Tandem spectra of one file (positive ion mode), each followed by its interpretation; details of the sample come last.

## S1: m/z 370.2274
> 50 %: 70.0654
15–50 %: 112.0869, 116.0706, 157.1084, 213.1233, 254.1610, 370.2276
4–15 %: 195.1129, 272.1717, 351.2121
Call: Tentative composition C16H29N6O4+. The selected precursor is its M+1 isotope peak. It comes off at 25 s.

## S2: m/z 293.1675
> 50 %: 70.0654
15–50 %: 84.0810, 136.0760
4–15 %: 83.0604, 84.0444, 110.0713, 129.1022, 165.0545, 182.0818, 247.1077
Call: Low-mass fragments fit 136.0760 C8H10NO+, 129.1022 C6H13N2O+, 84.0810 C5H10N+, 84.0444 C4H6NO+, 83.0604 C4H7N2+, 70.0654 C4H8N+. Formula candidates: C16H25N2OS+ (62% of fragment height). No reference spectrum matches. It comes off at 27 s.

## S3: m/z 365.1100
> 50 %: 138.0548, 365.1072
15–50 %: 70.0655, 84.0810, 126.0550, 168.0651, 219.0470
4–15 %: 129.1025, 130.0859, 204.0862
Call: Low-mass fragments fit 138.0548 C7H8NO2+, 130.0859 C6H12NO2+, 129.1025 C6H13N2O+, 126.0550 C6H8NO2+, 84.0810 C5H10N+, 70.0655 C4H8N+. No confident formula. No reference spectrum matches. It comes off at 19 s.

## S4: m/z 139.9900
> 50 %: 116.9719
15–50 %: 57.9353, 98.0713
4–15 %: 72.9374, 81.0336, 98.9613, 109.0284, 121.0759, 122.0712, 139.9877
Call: No confident formula. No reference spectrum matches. It comes off at 710 s.

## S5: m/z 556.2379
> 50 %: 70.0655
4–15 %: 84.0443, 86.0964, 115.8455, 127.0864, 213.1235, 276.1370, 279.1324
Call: Low-mass fragments fit 127.0864 C6H11N2O+, 86.0964 C5H12N+, 84.0443 C4H6NO+, 70.0655 C4H8N+. No confident formula. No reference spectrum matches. It comes off at 149 s.

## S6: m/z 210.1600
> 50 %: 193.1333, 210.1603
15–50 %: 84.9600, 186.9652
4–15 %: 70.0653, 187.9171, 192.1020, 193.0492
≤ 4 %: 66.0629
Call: Ion C11H20N3O+, likely [M+H]+ of C11H19N3O; structure open. It comes off at 42 s.
Assigned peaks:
- 70.0653: C4H8N+ (C7H12N2O lost)
- 193.1333: C11H17N2O+ (NH3 lost)
- 210.1603: precursor

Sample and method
Source: Homo sapiens
MS platform: Q Exactive
Sample metadata: extract: 80% methanol; time: 12:00 h; material: saliva
Title: SEED - Saliva Dataset
